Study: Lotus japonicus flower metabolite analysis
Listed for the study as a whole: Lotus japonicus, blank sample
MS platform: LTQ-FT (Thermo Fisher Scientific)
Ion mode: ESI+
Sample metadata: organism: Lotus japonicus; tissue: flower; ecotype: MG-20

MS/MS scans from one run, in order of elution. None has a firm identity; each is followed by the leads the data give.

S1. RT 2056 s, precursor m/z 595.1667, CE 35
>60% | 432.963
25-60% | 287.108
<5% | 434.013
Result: Tentative composition C27H31O15+. This scan alone may not settle the call. Much of the strong signal is not assigned to this ion.

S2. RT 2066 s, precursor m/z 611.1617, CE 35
>60% | 287.059 [C8H15O11+]
25-60% | 448.966
Result: Tentative composition C27H31O16+. Estimated probability 0.53.
Structure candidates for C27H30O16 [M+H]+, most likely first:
Cyanidin-3,5-di-O-glucoside, [O-]c1cc(-c2[o+]c3cc(O)cc(OC4OC(CO)C(O)C(O)C4O)c3cc2OC2OC(CO)C(O)C(O)C2O)ccc1O: 30%
not listed: 70%

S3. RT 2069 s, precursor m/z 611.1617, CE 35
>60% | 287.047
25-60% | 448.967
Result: Ion formula C27H31O16+; adduct and structure open. This scan alone may not settle the call. Estimated probability 0.92.
Structure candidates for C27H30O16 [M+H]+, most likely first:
Cyanidin-3,5-di-O-glucoside, [O-]c1cc(-c2[o+]c3cc(O)cc(OC4OC(CO)C(O)C(O)C4O)c3cc2OC2OC(CO)C(O)C(O)C2O)ccc1O: 30%
Cyanidin-3-O-sophoroside, [O-]c1cc(-c2[o+]c3cc(O)cc(O)c3cc2OC2OC(CO)C(O)C(O)C2OC2OC(CO)C(O)C(O)C2O)ccc1O: 4%
Luteolin-7,3'-di-O-glucoside, O=c1cc(-c2ccc(O)c(OC3OC(CO)C(O)C(O)C3O)c2)oc2cc(OC3OC(CO)C(O)C(O)C3O)cc(O)c12: 3%
not listed: 63%

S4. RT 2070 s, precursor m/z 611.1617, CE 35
>60% | 287.053 [C15H11O6+]
25-60% | 449.013
<5% | 431.136
Result: Tentative composition C27H31O16+. Estimated probability 0.53.

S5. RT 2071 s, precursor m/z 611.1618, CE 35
>60% | 287.095 [C9H19O10+]
25-60% | 449.028
Result: Ion formula C27H31O16+; adduct and structure open. This scan alone may not settle the call. Estimated probability 0.92.
Structure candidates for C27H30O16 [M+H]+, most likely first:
Cyanidin-3,5-di-O-glucoside, [O-]c1cc(-c2[o+]c3cc(O)cc(OC4OC(CO)C(O)C(O)C4O)c3cc2OC2OC(CO)C(O)C(O)C2O)ccc1O: 30%
Cyanidin-3-O-sophoroside, [O-]c1cc(-c2[o+]c3cc(O)cc(O)c3cc2OC2OC(CO)C(O)C(O)C2OC2OC(CO)C(O)C(O)C2O)ccc1O: 4%
Luteolin-7,3'-di-O-glucoside, O=c1cc(-c2ccc(O)c(OC3OC(CO)C(O)C(O)C3O)c2)oc2cc(OC3OC(CO)C(O)C(O)C3O)cc(O)c12: 3%
not listed: 63%

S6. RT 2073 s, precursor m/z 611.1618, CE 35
>60% | 287.075 [C12H15O8+]
25-60% | 449.102
Result: Ion formula C27H31O16+; adduct and structure open. This scan alone may not settle the call. Estimated probability 0.92.
Structure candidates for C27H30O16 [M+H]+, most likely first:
Cyanidin-3,5-di-O-glucoside, [O-]c1cc(-c2[o+]c3cc(O)cc(OC4OC(CO)C(O)C(O)C4O)c3cc2OC2OC(CO)C(O)C(O)C2O)ccc1O: 30%
Cyanidin-3-O-sophoroside, [O-]c1cc(-c2[o+]c3cc(O)cc(O)c3cc2OC2OC(CO)C(O)C(O)C2OC2OC(CO)C(O)C(O)C2O)ccc1O: 4%
Luteolin-7,3'-di-O-glucoside, O=c1cc(-c2ccc(O)c(OC3OC(CO)C(O)C(O)C3O)c2)oc2cc(OC3OC(CO)C(O)C(O)C3O)cc(O)c12: 3%
not listed: 63%

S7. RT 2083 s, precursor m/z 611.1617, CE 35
>60% | 287.113 [C13H19O7+]
5-25% | 448.984
Result: Ion formula C27H31O16+; adduct and structure open. This scan alone may not settle the call. Estimated probability 0.92.
Structure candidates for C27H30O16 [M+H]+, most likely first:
Cyanidin-3,5-di-O-glucoside, [O-]c1cc(-c2[o+]c3cc(O)cc(OC4OC(CO)C(O)C(O)C4O)c3cc2OC2OC(CO)C(O)C(O)C2O)ccc1O: 30%
Cyanidin-3-O-sophoroside, [O-]c1cc(-c2[o+]c3cc(O)cc(O)c3cc2OC2OC(CO)C(O)C(O)C2OC2OC(CO)C(O)C(O)C2O)ccc1O: 4%
Luteolin-7,3'-di-O-glucoside, O=c1cc(-c2ccc(O)c(OC3OC(CO)C(O)C(O)C3O)c2)oc2cc(OC3OC(CO)C(O)C(O)C3O)cc(O)c12: 3%
not listed: 63%

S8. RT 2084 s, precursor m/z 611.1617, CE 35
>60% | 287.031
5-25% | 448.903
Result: Ion formula C27H31O16+; adduct and structure open. This scan alone may not settle the call. Estimated probability 0.92.
Structure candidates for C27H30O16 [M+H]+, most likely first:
Cyanidin-3,5-di-O-glucoside, [O-]c1cc(-c2[o+]c3cc(O)cc(OC4OC(CO)C(O)C(O)C4O)c3cc2OC2OC(CO)C(O)C(O)C2O)ccc1O: 30%
Cyanidin-3-O-sophoroside, [O-]c1cc(-c2[o+]c3cc(O)cc(O)c3cc2OC2OC(CO)C(O)C(O)C2OC2OC(CO)C(O)C(O)C2O)ccc1O: 4%
Luteolin-7,3'-di-O-glucoside, O=c1cc(-c2ccc(O)c(OC3OC(CO)C(O)C(O)C3O)c2)oc2cc(OC3OC(CO)C(O)C(O)C3O)cc(O)c12: 3%
not listed: 63%

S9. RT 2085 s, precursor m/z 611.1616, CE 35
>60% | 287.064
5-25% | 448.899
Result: Ion formula C27H31O16+; adduct and structure open. This scan alone may not settle the call. Much of the strong signal is not assigned to this ion.

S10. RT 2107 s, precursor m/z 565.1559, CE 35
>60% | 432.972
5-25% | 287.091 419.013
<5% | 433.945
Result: Tentative composition C26H29O14+. Much of the strong signal is not assigned to this ion.

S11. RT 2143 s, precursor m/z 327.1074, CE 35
>60% | 177.018 [C9H5O4+ (C6H14O4 lost)]
5-25% | 283.098
<5% | 309.137
Result: Tentative composition C15H19O8+. Estimated probability 0.51.

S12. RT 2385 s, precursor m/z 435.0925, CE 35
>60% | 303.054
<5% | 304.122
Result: Tentative composition C20H19O11+. Much of the strong signal is not assigned to this ion.

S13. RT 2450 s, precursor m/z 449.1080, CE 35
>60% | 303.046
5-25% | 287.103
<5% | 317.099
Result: Tentative composition C21H21O11+. Much of the strong signal is not assigned to this ion.

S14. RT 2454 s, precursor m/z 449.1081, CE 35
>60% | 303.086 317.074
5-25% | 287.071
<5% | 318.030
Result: Tentative composition C21H21O11+. This scan alone may not settle the call. Much of the strong signal is not assigned to this ion.

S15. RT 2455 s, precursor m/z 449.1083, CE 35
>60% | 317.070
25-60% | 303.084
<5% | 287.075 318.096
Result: Tentative composition C21H21O11+. This scan alone may not settle the call. Much of the strong signal is not assigned to this ion.
